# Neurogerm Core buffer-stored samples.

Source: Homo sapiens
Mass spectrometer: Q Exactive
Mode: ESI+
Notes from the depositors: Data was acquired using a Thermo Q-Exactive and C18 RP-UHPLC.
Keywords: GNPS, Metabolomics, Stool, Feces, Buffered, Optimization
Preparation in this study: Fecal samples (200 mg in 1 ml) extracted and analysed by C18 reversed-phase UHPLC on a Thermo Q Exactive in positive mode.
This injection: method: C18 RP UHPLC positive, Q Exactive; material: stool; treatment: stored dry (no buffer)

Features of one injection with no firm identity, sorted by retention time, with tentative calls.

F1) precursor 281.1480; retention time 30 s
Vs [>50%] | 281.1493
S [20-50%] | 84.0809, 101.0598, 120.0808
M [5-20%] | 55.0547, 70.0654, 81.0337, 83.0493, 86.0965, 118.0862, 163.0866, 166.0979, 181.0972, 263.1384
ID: Ranked ion formulas (unconfirmed): C14H21N2O4+ 0.85. Top candidate: [M+H]+ of C14H20N2O4. Under C14H21N2O4+: fragment formulas: 263.1384 C14H19N2O3+, 181.0972 C9H13N2O2+, 163.0866 C9H11N2O+, 120.0808 C8H10N+, 118.0862 C5H12NO2+, 101.0598 C5H9O2+, 86.0965 C5H12N+, 84.0809 C5H10N+, 83.0493 C5H7O+, 81.0337 C5H5O+, 70.0654 C4H8N+, 55.0547 C4H7+. Mass differences fit H2O to 263.1384.

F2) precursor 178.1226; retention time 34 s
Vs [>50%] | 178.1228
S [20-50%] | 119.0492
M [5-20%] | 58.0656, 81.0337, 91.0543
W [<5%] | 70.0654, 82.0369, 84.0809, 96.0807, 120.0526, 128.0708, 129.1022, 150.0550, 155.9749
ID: C11H16NO+; most likely C11H16NO as [M]+. No structure assigned. Estimated probability 0.84.
Structure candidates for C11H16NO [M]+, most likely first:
trimethyl(phenacyl)azanium, C[N+](C)(C)CC(=O)c1ccccc1: 0.44
(2-formylphenyl)methyl-trimethylazanium, C[N+](C)(C)Cc1ccccc1C=O: 0.11
(3-formylphenyl)methyl-trimethylazanium, C[N+](C)(C)Cc1cccc(C=O)c1: 0.08
(4-formylphenyl)methyl-trimethylazanium, C[N+](C)(C)Cc1ccc(C=O)cc1: 0.03
something else: 0.34
Peak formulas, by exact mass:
58.0656 = C3H8N+
70.0654 = C4H8N+
81.0337 = C5H5O+ (C6H11N lost)
84.0809 = C5H10N+ (C6H6O lost)
91.0543 = C7H7+ (C4H9NO lost)
96.0807 = C6H10N+ (C5H6O lost)
119.0492 = C8H7O+ (C3H9N lost)
178.1228 = C11H16NO+ precursor

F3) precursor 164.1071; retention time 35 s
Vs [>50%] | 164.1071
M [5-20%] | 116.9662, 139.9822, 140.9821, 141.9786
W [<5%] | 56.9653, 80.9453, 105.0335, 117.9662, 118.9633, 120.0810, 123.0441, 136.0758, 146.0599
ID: Tentative composition C10H14NO+.

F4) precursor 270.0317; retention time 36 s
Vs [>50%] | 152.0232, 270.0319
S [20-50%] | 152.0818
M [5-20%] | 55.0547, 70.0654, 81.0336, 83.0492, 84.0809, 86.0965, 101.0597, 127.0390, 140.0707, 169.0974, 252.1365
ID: Tentatively Emtricitabine, Nc1nc(=O)n(C2CSC(CO)O2)cc1F (C8H10FN3O3S, [M+Na]+). Likely class: Nucleoside and nucleotide analogues. Estimated probability 0.58.
Structure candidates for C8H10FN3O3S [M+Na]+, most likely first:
Emtricitabine, Nc1nc(=O)n(C2CSC(CO)O2)cc1F: 0.58
something else: 0.42
Peak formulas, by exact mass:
55.0547 = C4H7+
70.0654 = C4H8N+
81.0336 = C5H5O+
83.0492 = C5H7O+
84.0809 = C5H10N+
101.0597 = C5H9O2+
127.0390 = C6H7O3+
140.0707 = C7H10NO2+
152.0232 = C4H4FN3NaO+
152.0818 = C7H10N3O+
270.0319 = C8H10FN3NaO3S+ precursor

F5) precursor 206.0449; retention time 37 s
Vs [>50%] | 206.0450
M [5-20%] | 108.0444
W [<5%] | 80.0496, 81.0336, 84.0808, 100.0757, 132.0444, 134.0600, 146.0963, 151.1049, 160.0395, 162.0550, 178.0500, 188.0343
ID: C10H8NO4+; most likely C10H7NO4 as [M+H]+. No structure assigned. This scan alone may not settle the call. Estimated probability 0.81.
Peak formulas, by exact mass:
81.0336 = C5H5O+
108.0444 = C6H6NO+ (C4H2O3 lost)
132.0444 = C8H6NO+ (C2H2O3 lost)
134.0600 = C8H8NO+ (C2O3 lost)
160.0395 = C9H6NO2+ (CH2O2 lost)
162.0550 = C9H8NO2+ (CO2 lost)
178.0500 = C9H8NO3+ (CO lost)
188.0343 = C10H6NO3+ (H2O lost)
206.0450 = C10H8NO4+ precursor

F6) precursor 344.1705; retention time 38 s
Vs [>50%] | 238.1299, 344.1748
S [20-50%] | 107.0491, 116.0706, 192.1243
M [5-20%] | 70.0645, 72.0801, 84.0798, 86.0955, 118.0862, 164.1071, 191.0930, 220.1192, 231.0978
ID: Mass differences fit C6H12O6 to 164.1071. By mass alone: 118.0862 C5H12NO2+, 116.0706 C5H10NO2+, 72.0801 C4H10N+, 70.0645 C4H8N+.

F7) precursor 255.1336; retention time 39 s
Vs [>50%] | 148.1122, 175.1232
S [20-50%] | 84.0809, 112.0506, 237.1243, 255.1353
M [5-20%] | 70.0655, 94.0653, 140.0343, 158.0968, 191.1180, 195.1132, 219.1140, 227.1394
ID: [M+H]+ of C12H18N2O4; probably pyrraline, NC(CCCCn1c(C=O)ccc1CO)C(=O)O or a near isomer. Estimated probability 0.77.
Structure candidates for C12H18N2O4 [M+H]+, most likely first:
pyrraline, NC(CCCCn1c(C=O)ccc1CO)C(=O)O: 0.46
something else: 0.54
Peak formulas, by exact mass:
70.0655 = C4H8N+
84.0809 = C5H10N+
94.0653 = C6H8N+
140.0343 = C6H6NO3+
148.1122 = C10H14N+
158.0968 = C11H12N+ (CH7NO4 lost)
175.1232 = C11H15N2+ (CH4O4 lost)
191.1180 = C11H15N2O+ (CH2O2 + H2O lost)
195.1132 = C10H15N2O2+ (C2H4O2 lost)
219.1140 = C12H15N2O2+ (2 H2O lost)
227.1394 = C11H19N2O3+ (CO lost)
237.1243 = C12H17N2O3+ (H2O lost)
255.1353 = C12H19N2O4+ precursor

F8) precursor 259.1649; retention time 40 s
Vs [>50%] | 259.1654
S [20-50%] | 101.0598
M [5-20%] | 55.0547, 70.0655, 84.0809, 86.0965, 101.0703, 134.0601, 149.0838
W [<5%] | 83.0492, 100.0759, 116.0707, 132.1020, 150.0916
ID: C12H23N2O4+; most likely C12H22N2O4 as [M+H]+. No structure assigned. Likely class: Carboxylic acids and derivatives. Estimated probability 0.84.
Peak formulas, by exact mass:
55.0547 = C4H7+
70.0655 = C4H8N+
83.0492 = C5H7O+
84.0809 = C5H10N+
86.0965 = C5H12N+
100.0759 = C5H10NO+
101.0598 = C5H9O2+
101.0703 = C4H9N2O+
116.0707 = C5H10NO2+
132.1020 = C6H14NO2+
134.0601 = C8H8NO+
149.0838 = C9H11NO+•
150.0916 = C9H12NO+
259.1654 = C12H23N2O4+ precursor

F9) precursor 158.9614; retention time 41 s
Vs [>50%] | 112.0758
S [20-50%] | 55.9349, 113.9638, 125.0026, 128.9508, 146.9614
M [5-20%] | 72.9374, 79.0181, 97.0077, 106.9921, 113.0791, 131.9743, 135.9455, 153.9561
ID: Probably not a sample metabolite as such: iron adduct ion, FeC3H5NO3+. Estimated probability 0.97.

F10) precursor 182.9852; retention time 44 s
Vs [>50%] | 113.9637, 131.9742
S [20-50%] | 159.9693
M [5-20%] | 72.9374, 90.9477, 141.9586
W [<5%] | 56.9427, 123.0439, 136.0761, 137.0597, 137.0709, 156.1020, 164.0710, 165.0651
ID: Likely inorganic or metal-containing ion. Estimated probability 0.80.

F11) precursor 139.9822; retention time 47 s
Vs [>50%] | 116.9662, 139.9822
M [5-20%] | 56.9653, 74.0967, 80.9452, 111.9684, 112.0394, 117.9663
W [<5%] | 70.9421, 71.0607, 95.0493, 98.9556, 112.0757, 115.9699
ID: Likely inorganic or metal-containing ion. Estimated probability 0.80.

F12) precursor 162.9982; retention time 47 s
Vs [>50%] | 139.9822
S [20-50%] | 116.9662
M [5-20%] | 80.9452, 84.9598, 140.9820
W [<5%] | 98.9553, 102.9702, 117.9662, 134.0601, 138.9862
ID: Likely inorganic or metal-containing ion. Estimated probability 0.80.

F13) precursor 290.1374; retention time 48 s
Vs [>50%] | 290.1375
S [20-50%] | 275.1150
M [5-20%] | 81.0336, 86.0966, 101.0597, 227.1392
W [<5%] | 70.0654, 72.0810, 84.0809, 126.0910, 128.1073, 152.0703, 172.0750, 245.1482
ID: Tentative composition C16H20NO4+. Estimated probability 0.61.
Peak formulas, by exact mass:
70.0654 = C4H8N+
72.0810 = C4H10N+
81.0336 = C5H5O+
84.0809 = C5H10N+
86.0966 = C5H12N+
101.0597 = C5H9O2+
126.0910 = C7H12NO+
128.1073 = C7H14NO+
152.0703 = C8H10NO2+
172.0750 = C11H10NO+
275.1150 = C15H17NO4+•
290.1375 = C16H20NO4+ precursor

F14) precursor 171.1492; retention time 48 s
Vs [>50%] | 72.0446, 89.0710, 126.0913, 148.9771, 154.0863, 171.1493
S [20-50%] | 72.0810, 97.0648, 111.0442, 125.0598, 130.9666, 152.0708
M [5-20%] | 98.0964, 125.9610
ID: Tentative composition C9H19N2O+. This scan alone may not settle the call.

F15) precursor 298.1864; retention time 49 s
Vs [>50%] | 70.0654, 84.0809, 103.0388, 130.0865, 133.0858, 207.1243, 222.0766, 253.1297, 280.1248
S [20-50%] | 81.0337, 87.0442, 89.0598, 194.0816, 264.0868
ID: The ion is C12H28NO7+. This scan alone may not settle the call. Estimated probability 0.92.
Peak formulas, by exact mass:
81.0337 = C5H5O+
87.0442 = C4H7O2+
89.0598 = C4H9O2+
103.0388 = C4H7O3+
133.0858 = C6H13O3+
207.1243 = C12H17NO2+•

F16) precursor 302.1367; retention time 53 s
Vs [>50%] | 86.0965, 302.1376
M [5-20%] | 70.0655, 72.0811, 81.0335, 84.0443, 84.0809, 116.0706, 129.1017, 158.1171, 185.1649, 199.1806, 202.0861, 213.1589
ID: Tentative composition C17H20NO4+. Estimated probability 0.63.
Peak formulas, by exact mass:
70.0655 = C4H8N+
72.0811 = C4H10N+
81.0335 = C5H5O+
84.0443 = C4H6NO+
84.0809 = C5H10N+
86.0965 = C5H12N+
116.0706 = C5H10NO2+
202.0861 = C12H12NO2+
302.1376 = C17H20NO4+ precursor

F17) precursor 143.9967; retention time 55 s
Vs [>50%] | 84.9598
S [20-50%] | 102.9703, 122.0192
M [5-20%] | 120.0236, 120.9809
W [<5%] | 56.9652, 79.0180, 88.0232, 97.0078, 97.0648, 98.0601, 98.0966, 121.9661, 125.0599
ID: Likely inorganic or metal-containing ion. Estimated probability 0.80.

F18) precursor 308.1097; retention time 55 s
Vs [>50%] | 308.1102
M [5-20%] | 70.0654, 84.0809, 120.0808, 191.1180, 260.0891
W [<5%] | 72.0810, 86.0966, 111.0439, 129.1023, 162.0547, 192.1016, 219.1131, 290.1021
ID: Tentative composition C13H19NNaO6+. Another ion of the same compound would help confirm this. Estimated probability 0.73.
Peak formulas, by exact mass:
70.0654 = C4H8N+
72.0810 = C4H10N+
84.0809 = C5H10N+
86.0966 = C5H12N+
111.0439 = C6H7O2+
120.0808 = C8H10N+
162.0547 = C9H8NO2+
192.1016 = C11H14NO2+
260.0891 = C12H15NNaO4+ (CH4O2 lost)
308.1102 = C13H19NNaO6+ precursor

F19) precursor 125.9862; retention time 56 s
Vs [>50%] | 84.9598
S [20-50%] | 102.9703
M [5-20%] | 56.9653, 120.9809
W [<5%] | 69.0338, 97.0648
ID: Probably not a sample metabolite as such: calcium adduct ion, CaC3H4NO2+. Estimated probability 0.65.

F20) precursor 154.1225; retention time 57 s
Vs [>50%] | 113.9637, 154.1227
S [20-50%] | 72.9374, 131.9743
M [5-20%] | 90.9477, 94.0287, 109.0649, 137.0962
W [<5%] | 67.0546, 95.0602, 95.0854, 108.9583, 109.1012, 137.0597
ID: The ion is C9H16NO+. Much of the strong signal is not assigned to this ion.

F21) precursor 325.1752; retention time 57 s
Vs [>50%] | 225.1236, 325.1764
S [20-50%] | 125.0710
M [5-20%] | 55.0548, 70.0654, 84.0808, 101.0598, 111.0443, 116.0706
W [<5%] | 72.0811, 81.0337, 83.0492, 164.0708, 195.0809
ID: Tentative composition C16H25N2O5+. The call may need more than this one scan. Estimated probability 0.74.
Peak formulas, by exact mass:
55.0548 = C4H7+
70.0654 = C4H8N+
72.0811 = C4H10N+
81.0337 = C5H5O+
83.0492 = C5H7O+
84.0808 = C5H10N+
101.0598 = C5H9O2+
111.0443 = C6H7O2+
116.0706 = C5H10NO2+
125.0710 = C6H9N2O+
164.0708 = C9H10NO2+
195.0809 = C14H11O+
225.1236 = C11H17N2O3+
325.1764 = C16H25N2O5+ precursor

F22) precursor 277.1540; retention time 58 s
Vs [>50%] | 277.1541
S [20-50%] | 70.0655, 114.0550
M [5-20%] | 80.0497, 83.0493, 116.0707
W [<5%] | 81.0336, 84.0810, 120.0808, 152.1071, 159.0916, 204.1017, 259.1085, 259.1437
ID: Tentatively O=C(O)C1CCCN1C(=O)CCCC[n+]1ccccc1 (C15H21N2O3, [M]+). Likely class: Carboxylic acids and derivatives. Estimated probability 0.67.
Structure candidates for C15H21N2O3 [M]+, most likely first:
O=C(O)C1CCCN1C(=O)CCCC[n+]1ccccc1: 0.67
something else: 0.33
Peak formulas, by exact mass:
70.0655 = C4H8N+
80.0497 = C5H6N+
81.0336 = C5H5O+
83.0493 = C5H7O+
84.0810 = C5H10N+
114.0550 = C5H8NO2+
116.0707 = C5H10NO2+
120.0808 = C8H10N+
152.1071 = C9H14NO+
159.0916 = C10H11N2+
204.1017 = C12H14NO2+ (C3H7NO lost)
259.1437 = C15H19N2O2+ (H2O lost)
277.1541 = C15H21N2O3+ precursor

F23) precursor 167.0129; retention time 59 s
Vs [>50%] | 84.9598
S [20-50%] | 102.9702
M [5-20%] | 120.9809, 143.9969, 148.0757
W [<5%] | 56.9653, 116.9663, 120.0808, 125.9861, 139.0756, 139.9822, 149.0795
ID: Likely inorganic or metal-containing ion. Estimated probability 0.80.

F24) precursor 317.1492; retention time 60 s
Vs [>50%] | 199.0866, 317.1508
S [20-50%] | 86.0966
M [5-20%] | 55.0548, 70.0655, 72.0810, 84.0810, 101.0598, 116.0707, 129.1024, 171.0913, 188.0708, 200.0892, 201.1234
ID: Tentative composition C17H21N2O4+. The call may need more than this one scan. Estimated probability 0.59.
Peak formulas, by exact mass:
55.0548 = C4H7+
70.0655 = C4H8N+
72.0810 = C4H10N+
84.0810 = C5H10N+
86.0966 = C5H12N+
101.0598 = C5H9O2+
116.0707 = C5H10NO2+
129.1024 = C6H13N2O+
171.0913 = C11H11N2+
188.0708 = C11H10NO2+
199.0866 = C12H11N2O+
201.1234 = C9H17N2O3+
317.1508 = C17H21N2O4+ precursor

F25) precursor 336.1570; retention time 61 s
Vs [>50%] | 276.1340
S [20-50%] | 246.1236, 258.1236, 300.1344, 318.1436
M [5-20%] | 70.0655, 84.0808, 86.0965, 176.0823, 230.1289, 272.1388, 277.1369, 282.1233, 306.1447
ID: Tentative composition C13H26N3O5S+. This scan alone may not settle the call.

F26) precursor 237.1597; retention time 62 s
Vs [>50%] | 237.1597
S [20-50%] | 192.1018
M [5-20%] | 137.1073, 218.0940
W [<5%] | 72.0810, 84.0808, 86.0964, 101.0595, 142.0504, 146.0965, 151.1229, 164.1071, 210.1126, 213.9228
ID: Tentative composition C13H21N2O2+. Estimated probability 0.82.
Peak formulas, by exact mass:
72.0810 = C4H10N+
84.0808 = C5H10N+
86.0964 = C5H12N+
101.0595 = C5H9O2+
137.1073 = C8H13N2+
146.0965 = C10H12N+ (C3H9NO2 lost)
151.1229 = C9H15N2+ (C4H6O2 lost)
164.1071 = C10H14NO+ (C3H7NO lost)
192.1018 = C11H14NO2+ (C2H7N lost)
237.1597 = C13H21N2O2+ precursor

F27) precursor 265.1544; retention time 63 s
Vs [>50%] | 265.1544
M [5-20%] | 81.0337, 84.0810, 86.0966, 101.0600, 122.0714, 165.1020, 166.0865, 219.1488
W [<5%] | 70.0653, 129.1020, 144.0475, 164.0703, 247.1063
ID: C14H21N2O3+; most likely C14H20N2O3 as [M+H]+. No structure assigned. Estimated probability 0.82.
Peak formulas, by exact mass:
70.0653 = C4H8N+
81.0337 = C5H5O+
84.0810 = C5H10N+
86.0966 = C5H12N+
101.0600 = C5H9O2+
129.1020 = C6H13N2O+
164.0703 = C9H10NO2+
165.1020 = C9H13N2O+
166.0865 = C9H12NO2+ (C5H9NO lost)
219.1488 = C13H19N2O+ (CH2O2 lost)
265.1544 = C14H21N2O3+ precursor

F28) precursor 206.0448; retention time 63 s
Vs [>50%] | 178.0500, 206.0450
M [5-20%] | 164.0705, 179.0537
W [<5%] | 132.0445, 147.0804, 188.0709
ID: [M+H]+ of C10H7NO4, probably xanthurenic acid, O=C(O)c1cc(O)c2cccc(O)c2n1. Likely class: Quinolines and derivatives. Estimated probability 0.72.
Structure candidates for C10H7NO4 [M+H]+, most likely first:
xanthurenic acid, O=C(O)c1cc(O)c2cccc(O)c2n1: 0.72
something else: 0.28
Peak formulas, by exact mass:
178.0500 = C9H8NO3+ (CO lost)
206.0450 = C10H8NO4+ precursor

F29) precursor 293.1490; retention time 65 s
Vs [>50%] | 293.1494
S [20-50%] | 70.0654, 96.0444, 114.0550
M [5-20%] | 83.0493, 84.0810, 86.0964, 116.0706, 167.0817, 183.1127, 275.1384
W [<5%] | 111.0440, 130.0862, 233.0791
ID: Tentative composition C15H21N2O4+. This scan alone may not settle the call. Estimated probability 0.82.
Peak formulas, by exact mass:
70.0654 = C4H8N+
83.0493 = C5H7O+
84.0810 = C5H10N+
86.0964 = C5H12N+
96.0444 = C5H6NO+
111.0440 = C6H7O2+
114.0550 = C5H8NO2+
116.0706 = C5H10NO2+
130.0862 = C6H12NO2+
167.0817 = C8H11N2O2+
183.1127 = C9H15N2O2+
275.1384 = C15H19N2O3+ (H2O lost)
293.1494 = C15H21N2O4+ precursor
